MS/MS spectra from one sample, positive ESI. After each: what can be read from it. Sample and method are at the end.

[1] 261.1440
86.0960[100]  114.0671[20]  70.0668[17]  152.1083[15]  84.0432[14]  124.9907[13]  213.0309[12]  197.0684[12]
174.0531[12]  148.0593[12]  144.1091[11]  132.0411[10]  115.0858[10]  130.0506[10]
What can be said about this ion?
Ion C11H21N2O5+, likely [M+H]+ of C11H20N2O5; structure open. Class: Carboxylic acids and derivatives. Estimated probability 0.79.
Fragment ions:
- 197.0684: C9H11NO4+•
- 148.0593: C5H10NO4+ (C6H11NO lost)
- 130.0506: C5H8NO3+ (C6H13NO2 lost)
- 115.0858: C5H11N2O+ (C6H10O4 lost)
- 86.0960: C5H12N+ (C6H9NO5 lost)
- 84.0432: C4H6NO+ (C7H15NO4 lost)

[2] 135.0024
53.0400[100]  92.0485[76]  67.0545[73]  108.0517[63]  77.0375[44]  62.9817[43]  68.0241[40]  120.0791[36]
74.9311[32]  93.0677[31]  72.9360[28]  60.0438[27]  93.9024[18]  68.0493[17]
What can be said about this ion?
No confident match or formula.

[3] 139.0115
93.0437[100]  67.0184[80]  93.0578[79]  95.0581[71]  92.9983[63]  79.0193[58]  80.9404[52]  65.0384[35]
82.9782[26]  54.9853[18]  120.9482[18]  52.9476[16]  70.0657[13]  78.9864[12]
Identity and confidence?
Not annotated.

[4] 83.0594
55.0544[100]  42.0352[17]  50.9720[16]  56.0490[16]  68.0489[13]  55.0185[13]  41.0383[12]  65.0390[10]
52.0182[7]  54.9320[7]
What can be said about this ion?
Ion C4H7N2+, likely [M+H]+ of C4H6N2; structure open.

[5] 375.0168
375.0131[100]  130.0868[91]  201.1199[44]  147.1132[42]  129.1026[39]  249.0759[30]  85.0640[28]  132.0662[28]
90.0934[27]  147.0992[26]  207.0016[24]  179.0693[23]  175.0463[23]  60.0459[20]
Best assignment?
Low-mass fragments fit 130.0868 C6H12NO2+, 129.1026 C6H13N2O+.

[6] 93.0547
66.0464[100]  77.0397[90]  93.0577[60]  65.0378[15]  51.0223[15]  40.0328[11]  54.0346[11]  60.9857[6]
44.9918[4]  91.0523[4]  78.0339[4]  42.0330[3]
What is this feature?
Not annotated.

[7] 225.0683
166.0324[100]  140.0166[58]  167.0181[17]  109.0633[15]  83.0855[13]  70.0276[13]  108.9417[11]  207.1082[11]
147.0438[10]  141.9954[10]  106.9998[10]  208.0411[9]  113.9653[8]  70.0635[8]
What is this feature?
Tentative formulas, best first: C10H13N2O2S+ (score 0.70, explains 69%). The first would be C10H12N2O2S as [M+H]+. If C10H13N2O2S+: main product ions: 208.0411 C10H10NO2S+, 166.0324 C8H8NOS+, 147.0438 C9H7O2+, 141.9954 C5H4NO2S+, 140.0166 C6H6NOS+, 113.9653 C3NO2S+, 83.0855 C6H11+, 70.0276 C3H4NO+.

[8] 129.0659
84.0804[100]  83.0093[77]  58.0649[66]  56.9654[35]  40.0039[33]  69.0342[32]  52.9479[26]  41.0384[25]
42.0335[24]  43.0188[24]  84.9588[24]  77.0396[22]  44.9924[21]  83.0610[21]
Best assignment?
Ion C5H9N2O2+, likely [M+H]+ of C5H8N2O2; structure open. Much of the strong signal is not assigned to this ion.

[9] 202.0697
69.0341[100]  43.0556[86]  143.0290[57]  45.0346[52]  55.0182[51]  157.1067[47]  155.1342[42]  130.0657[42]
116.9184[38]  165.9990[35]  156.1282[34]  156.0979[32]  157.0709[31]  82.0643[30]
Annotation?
Ion formula probably C6H13NNaO5+. The call may need more than this one scan.

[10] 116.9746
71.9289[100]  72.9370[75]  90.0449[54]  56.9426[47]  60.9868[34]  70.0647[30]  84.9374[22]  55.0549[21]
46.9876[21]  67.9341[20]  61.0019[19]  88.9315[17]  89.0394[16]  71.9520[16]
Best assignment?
Reads as inorganic or metal-containing ion. Estimated probability 0.80.

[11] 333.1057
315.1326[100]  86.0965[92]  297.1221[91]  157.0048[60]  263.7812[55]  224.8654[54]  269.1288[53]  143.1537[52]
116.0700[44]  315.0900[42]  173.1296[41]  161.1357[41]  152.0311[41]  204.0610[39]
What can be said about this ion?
Losses from the precursor: C5H7NO3 to 204.0610. Low-mass fragments fit 116.0700 C5H10NO2+, 86.0965 C5H12N+.

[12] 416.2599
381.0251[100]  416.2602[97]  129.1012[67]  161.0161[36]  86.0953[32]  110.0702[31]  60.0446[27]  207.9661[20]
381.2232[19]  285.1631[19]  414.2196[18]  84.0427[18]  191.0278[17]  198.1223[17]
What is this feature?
Losses from the precursor: H2O + NH3 to 381.2232. Low-mass fragments fit 86.0953 C5H12N+, 60.0446 C2H6NO+.

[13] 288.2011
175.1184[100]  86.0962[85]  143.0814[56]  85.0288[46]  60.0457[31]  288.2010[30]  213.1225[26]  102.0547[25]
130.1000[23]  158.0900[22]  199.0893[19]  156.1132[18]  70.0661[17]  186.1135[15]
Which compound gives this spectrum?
Low-mass fragments fit 102.0547 C4H8NO2+, 86.0962 C5H12N+, 85.0288 C4H5O2+, 70.0661 C4H8N+. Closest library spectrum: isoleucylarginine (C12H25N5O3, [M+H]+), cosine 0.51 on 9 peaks; too weak to name it.

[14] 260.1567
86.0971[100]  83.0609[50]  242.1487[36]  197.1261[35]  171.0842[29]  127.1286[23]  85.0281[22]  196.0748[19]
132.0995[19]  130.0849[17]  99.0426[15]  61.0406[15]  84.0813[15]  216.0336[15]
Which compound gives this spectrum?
Unassigned.

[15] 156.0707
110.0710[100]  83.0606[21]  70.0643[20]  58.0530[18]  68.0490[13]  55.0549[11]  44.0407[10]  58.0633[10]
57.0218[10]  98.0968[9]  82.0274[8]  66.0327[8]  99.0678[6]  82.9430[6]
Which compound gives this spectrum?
Low-mass fragments fit 83.0606 C4H7N2+.

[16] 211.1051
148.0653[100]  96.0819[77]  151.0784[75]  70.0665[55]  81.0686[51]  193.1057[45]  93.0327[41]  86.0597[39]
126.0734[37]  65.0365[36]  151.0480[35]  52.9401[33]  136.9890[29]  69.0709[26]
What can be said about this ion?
Low-mass fragments fit 86.0597 C4H8NO+, 69.0709 C5H9+.

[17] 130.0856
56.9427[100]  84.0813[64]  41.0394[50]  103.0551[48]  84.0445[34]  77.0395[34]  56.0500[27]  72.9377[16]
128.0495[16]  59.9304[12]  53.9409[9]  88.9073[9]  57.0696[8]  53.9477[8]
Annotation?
Ion formula probably C6H12NO2+. The call may need more than this one scan. Estimated probability 0.71.
Fragment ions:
- 84.0813: C5H10N+ (CH2O2 lost)
- 84.0445: C4H6NO+ (C2H6O lost)
- 77.0395: C6H5+ (2 H2O + NH3 lost)
- 57.0696: C4H9+ (C2H3NO2 lost)
- 56.0500: C3H6N+ (C3H6O2 lost)
- 41.0394: C3H5+ (C3H7NO2 lost)

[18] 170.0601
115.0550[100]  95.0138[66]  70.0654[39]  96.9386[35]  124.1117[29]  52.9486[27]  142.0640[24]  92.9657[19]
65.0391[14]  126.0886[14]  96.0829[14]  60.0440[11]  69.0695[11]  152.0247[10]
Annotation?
Ion C11H8NO+, likely [M+H]+ of C11H7NO; structure open. Much of the strong signal is not assigned to this ion.

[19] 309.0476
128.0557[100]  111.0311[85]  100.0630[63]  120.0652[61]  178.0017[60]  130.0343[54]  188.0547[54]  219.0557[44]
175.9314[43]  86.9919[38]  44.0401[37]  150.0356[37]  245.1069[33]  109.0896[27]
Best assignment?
Low-mass fragments fit 120.0652 C4H10NO3+.

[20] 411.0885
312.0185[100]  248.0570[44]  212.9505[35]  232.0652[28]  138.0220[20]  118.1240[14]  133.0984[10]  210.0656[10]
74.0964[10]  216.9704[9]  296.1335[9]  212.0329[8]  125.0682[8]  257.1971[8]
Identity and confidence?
Low-mass fragments fit 74.0964 C4H12N+.

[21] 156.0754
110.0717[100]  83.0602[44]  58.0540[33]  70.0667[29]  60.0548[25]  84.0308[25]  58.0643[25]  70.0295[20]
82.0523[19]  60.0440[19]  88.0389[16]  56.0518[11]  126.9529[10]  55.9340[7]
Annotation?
Low-mass fragments fit 88.0389 C3H6NO2+, 83.0602 C4H7N2+, 60.0440 C2H6NO+, 58.0643 C3H8N+.

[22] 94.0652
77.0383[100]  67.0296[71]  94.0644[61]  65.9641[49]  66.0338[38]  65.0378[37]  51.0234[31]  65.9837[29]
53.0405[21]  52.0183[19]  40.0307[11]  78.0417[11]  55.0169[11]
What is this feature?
Tentatively Aniline, Nc1ccccc1 (C6H7N, [M+H]+). This scan alone may not settle the call. Estimated probability 0.68.
Structure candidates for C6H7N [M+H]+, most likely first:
- Aniline, Nc1ccccc1 68%
- not listed 32%
Fragment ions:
- 94.0644: precursor
- 77.0383: C6H5+ (NH3 lost)
- 66.0338: C4H4N+ (C2H4 lost)
- 65.0378: C5H5+ (CH3N lost)
- 52.0183: C3H2N+ (C3H6 lost)
- 51.0234: C4H3+ (C2H5N lost)

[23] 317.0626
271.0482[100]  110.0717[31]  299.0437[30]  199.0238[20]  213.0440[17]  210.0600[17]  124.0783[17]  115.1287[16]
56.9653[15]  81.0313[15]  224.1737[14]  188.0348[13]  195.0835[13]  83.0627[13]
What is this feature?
Unknown.

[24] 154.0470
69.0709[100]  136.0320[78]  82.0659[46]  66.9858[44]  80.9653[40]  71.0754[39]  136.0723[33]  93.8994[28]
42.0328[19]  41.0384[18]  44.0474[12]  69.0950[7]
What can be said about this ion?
Low-mass fragments fit 82.0659 C5H8N+, 42.0328 C2H4N+, 41.0384 C3H5+.

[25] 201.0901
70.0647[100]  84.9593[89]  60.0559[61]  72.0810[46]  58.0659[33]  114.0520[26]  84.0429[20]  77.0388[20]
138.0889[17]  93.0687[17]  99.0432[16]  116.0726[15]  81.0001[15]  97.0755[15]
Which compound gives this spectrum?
Low-mass fragments fit 97.0755 C5H9N2+, 77.0388 C6H5+, 72.0810 C4H10N+, 70.0647 C4H8N+, 58.0659 C3H8N+.

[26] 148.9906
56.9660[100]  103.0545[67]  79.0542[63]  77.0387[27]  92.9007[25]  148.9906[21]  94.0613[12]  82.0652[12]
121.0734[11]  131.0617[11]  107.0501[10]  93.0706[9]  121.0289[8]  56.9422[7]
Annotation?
No annotation.

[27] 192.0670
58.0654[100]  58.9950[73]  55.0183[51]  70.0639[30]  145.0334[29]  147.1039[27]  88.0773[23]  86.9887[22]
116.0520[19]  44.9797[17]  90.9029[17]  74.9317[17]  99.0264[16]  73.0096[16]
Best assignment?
Low-mass fragments fit 70.0639 C4H8N+, 55.0183 C3H3O+.

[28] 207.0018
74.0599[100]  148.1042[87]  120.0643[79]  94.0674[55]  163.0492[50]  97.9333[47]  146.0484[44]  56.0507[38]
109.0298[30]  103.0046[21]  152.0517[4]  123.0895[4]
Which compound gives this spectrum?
No annotation.

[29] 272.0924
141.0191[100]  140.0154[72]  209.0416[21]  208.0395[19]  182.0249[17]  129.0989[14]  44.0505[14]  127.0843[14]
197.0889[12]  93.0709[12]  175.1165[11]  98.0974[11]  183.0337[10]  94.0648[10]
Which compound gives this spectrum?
Low-mass fragments fit 141.0191 C6H5O4+, 98.0974 C6H12N+, 94.0648 C6H8N+, 93.0709 C7H9+, 44.0505 C2H6N+.

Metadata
Sample origin: Homo sapiens
Instrument: 6545 Q-TOF LC/MS
Project: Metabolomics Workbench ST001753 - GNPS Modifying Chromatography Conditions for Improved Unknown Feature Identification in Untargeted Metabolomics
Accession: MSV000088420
